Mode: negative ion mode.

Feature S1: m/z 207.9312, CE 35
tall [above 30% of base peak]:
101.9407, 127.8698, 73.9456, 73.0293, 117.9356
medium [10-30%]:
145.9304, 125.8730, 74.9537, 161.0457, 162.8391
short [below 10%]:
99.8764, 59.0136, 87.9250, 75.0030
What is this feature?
Likely inorganic or metal-containing ion. RT 754 s.

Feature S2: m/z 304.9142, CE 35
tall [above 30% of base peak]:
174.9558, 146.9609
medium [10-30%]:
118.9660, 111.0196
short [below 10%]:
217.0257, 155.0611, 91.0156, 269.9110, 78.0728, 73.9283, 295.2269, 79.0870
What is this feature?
Likely inorganic or metal-containing ion. RT 754 s.

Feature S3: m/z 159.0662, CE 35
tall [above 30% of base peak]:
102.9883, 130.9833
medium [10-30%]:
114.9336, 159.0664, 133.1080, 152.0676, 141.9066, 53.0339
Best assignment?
Ion formula probably C7H11O4-. A better scan would help confirm this. Some main peaks are unassigned, so the spectrum may be mixed. RT 754 s.

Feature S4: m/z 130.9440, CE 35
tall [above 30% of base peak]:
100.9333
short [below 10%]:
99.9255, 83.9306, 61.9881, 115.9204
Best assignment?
Likely inorganic or metal-containing ion. RT 755 s.

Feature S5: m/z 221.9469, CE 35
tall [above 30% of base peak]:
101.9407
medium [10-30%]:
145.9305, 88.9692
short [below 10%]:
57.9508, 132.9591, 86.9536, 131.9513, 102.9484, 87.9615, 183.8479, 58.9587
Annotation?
Likely inorganic or metal-containing ion. RT 755 s.

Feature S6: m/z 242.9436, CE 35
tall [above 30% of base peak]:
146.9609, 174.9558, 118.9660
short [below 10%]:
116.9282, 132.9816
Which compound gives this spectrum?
Likely inorganic or metal-containing ion. A better scan would help confirm this. RT 755 s.

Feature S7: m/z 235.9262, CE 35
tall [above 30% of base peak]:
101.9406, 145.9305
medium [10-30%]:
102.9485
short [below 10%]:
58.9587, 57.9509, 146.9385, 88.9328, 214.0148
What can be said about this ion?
Likely inorganic or metal-containing ion. RT 755 s.

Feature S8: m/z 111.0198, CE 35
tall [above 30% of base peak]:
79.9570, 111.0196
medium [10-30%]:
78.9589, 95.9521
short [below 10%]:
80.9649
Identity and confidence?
Likely inorganic or metal-containing ion. RT 755 s.

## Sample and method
Source: Homo sapiens
Mass spectrometer: Thermo Fusion Tribrid Orbitrap
Sample metadata: material: colon biopsy; treatment: after FMT-AID; clinical group: ulcerative colitis; sample source: Biopsy; chromatography: Reversed phase; ACQUITY UPLC CSH C18 (100 x 1 mm, 1.7 um)
Title: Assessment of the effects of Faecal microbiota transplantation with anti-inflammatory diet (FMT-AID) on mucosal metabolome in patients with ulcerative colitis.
